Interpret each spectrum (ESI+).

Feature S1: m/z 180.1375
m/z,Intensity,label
84.081,63,C5H10N+
85.084,5,
86.097,91,C5H12N+
87.101,9,
101.094,2,
101.107,4,
112.088,4,
116.071,2,
123.093,2,
129.103,100,
130.067,11,
130.107,10,
132.103,31,
133.105,4,
138.129,2,
144.083,3,
146.061,3,
147.112,3,
157.131,3,
159.094,2,
161.108,3,
170.063,4,
Call: Tentative composition C11H18NO+. This spectrum alone may not be enough to confirm it. RT 1.0 min.

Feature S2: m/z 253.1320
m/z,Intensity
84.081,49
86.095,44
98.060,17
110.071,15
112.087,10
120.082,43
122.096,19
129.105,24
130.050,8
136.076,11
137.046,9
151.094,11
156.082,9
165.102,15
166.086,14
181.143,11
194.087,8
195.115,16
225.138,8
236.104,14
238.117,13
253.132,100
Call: Mass differences fit NH3 to 236.104, CO to 225.138. By mass alone: 156.082 C11H10N+, 136.076 C8H10NO+, 130.050 C5H8NO3+, 120.082 C8H10N+, 84.081 C5H10N+. Commonly read as 136.076 (tyrosine immonium), 120.082 (phenylalanine immonium), 84.081 (lysine or pipecolate immonium), though other structures fit. RT 0.9 min.

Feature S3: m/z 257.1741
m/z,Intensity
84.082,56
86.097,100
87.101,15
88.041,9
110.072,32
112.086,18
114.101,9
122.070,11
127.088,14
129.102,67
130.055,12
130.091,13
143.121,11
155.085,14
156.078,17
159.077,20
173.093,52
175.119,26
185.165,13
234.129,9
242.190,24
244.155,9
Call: By mass alone: 86.097 C5H12N+. Commonly read as 86.097 (leucine or isoleucine immonium), though other structures fit. RT 1.0 min.

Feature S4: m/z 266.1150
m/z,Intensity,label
84.045,19,C4H6NO+
84.081,79,C5H10N+
85.085,9,
86.097,38,C5H12N+
110.072,36,C5H8N3+
112.088,16,
116.070,8,
119.050,8,C8H7O+
120.081,33,C8H10N+
129.102,38,C6H13N2O+
136.064,20,C7H8N2O+•
144.081,25,C10H10N+
156.076,15,C6H10N3O2+
164.072,22,
175.122,13,C11H15N2+
202.097,100,C11H12N3O+
203.101,21,
219.114,24,
247.110,12,
248.105,97,
249.108,21,
266.115,14,C12H16N3O4+ precursor
Call: Tentative composition C12H16N3O4+. RT 1.1 min.
Candidates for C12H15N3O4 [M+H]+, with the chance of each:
- O=C(O)C(Cc1cnc[nH]1)NCc1ccc(CO)o1, p=19%
- something else, p=81%

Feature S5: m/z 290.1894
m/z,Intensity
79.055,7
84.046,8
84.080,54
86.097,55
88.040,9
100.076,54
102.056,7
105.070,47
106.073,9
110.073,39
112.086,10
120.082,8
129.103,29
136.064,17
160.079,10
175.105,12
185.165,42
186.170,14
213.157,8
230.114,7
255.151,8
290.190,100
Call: Mass differences fit H2O + NH3 to 255.151. By mass alone: 129.103 C6H13N2O+, 105.070 C8H9+, 102.056 C4H8NO2+, 88.040 C3H6NO2+, 86.097 C5H12N+, 84.080 C5H10N+, 79.055 C6H7+. Commonly read as 86.097 (leucine or isoleucine immonium), 84.080 (lysine or pipecolate immonium), though other structures fit. Ranked ion formulas (unconfirmed): C13H28N3O2S+ (72% of fragment height); C14H29NO3P+ (50% of fragment height). RT 1.0 min.

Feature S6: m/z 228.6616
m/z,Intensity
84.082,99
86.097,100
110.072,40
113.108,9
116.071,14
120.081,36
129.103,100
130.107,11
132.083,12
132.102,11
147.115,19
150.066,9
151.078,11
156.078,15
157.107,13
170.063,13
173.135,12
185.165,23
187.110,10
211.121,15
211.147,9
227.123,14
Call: Not annotated. RT 1.0 min.

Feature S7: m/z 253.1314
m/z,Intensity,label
84.042,8,
84.081,23,C5H10N+
86.097,30,C5H12N+
108.045,9,C6H6NO+
110.071,11,C5H8N3+
112.088,10,C5H10N3+
120.082,45,C8H10N+
122.097,15,C8H12N+
124.038,6,C4H4N4O+•
129.103,20,C6H13N2O+
136.081,6,
147.112,6,
148.084,6,
158.089,6,
165.104,11,
166.087,14,C9H12NO2+
167.092,6,
179.117,6,C10H15N2O+
181.145,7,C9H17N4+
225.131,7,
236.102,6,C11H14N3O3+
253.132,100,C11H17N4O3+ precursor
Call: Tentative composition C11H17N4O3+. This scan alone may not settle the call. RT 1.0 min.

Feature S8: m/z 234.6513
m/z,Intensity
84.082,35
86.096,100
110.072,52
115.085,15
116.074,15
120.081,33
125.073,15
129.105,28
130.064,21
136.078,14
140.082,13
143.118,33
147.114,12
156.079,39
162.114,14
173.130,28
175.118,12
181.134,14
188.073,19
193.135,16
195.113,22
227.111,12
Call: Unassigned. RT 1.0 min.

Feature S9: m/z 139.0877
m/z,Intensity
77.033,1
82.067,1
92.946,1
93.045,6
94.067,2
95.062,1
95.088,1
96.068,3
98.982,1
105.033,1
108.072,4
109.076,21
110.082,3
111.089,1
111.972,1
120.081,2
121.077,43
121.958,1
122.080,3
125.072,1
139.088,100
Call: The ion is C7H11N2O+. This scan alone may not settle the call. RT 1.1 min.

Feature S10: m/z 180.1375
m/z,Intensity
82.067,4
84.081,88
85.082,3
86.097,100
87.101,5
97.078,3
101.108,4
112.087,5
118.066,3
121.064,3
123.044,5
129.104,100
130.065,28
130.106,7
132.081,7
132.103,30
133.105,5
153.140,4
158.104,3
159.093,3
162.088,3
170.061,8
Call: By mass alone: 86.097 C5H12N+, 84.081 C5H10N+. Commonly read as 86.097 (leucine or isoleucine immonium), 84.081 (lysine or pipecolate immonium), though other structures fit. RT 1.0 min.

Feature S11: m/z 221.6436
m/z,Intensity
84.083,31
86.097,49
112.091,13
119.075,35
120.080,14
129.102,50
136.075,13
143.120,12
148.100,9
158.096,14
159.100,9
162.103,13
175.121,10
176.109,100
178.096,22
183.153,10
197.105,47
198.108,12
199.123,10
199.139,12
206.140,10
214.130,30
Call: Not annotated. RT 1.0 min.

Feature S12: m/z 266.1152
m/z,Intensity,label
84.081,47,C5H10N+
86.098,26,C5H12N+
110.071,27,C5H8N3+
116.071,10,C5H10NO2+
120.081,14,C8H10N+
129.102,37,C6H13N2O+
136.063,19,C7H8N2O+•
136.075,19,
144.081,60,C10H10N+
152.080,9,
156.080,7,C11H10N+
157.109,9,
164.072,16,
166.086,11,C9H12NO2+
175.119,13,
202.099,84,C11H12N3O+
203.106,9,
219.115,31,
242.198,7,
247.110,21,
248.105,100,
249.103,12,
Call: Tentative composition C12H16N3O4+. RT 1.1 min.
Candidates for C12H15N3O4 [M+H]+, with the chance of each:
- O=C(O)C(Cc1cnc[nH]1)NCc1ccc(CO)o1, p=18%
- something else, p=82%

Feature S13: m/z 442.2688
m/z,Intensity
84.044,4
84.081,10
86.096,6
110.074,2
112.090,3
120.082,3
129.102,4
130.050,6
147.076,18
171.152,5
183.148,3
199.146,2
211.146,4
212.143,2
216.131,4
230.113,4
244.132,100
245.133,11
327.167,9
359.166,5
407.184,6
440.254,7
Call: By mass alone: 147.076 C5H11N2O3+, 130.050 C5H8NO3+, 86.096 C5H12N+, 84.081 C5H10N+. RT 1.1 min.

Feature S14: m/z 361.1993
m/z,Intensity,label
84.045,5,C4H6NO+
84.081,30,C5H10N+
85.084,4,
86.097,19,C5H12N+
110.072,8,C5H8N3+
112.088,11,C5H10N3+
116.073,4,
120.078,4,
129.103,46,C6H13N2O+
130.064,4,
136.062,8,C5H6N5+
146.061,6,C9H8NO+
158.094,4,C6H12N3O2+
159.093,4,C10H11N2+
175.119,12,C6H15N4O2+
188.072,10,C11H10NO2+
199.186,5,
231.172,4,
344.173,8,C17H22N5O3+
359.225,4,
359.267,16,
361.199,100,C17H25N6O3+ precursor
Call: Tentative composition C17H25N6O3+. RT 0.9 min.
Candidates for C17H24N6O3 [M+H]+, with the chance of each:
- N=C(N)NCCCC(N)C(=O)NC(Cc1c[nH]c2ccccc12)C(=O)O, p=43%
- something else, p=57%

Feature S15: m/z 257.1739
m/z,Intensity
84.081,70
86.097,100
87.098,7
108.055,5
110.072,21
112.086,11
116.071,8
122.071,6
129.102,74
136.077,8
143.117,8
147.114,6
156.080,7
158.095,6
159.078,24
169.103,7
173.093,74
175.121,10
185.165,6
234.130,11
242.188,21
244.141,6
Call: By mass alone: 108.055 C5H6N3+, 86.097 C5H12N+, 84.081 C5H10N+. Commonly read as 86.097 (leucine or isoleucine immonium), 84.081 (lysine or pipecolate immonium), though other structures fit. RT 1.1 min.

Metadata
Sample origin: Eggerthella lenta
Acquired on: maXis
Preparation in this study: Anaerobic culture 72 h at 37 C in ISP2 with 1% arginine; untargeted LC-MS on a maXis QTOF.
Sample: method: maXis; setting: anaerobic, 37 C; strain: A2; time: 72 h; medium: ISP2 with 1% arginine
Data set: UCSF E lenta cultures of 30 isolates
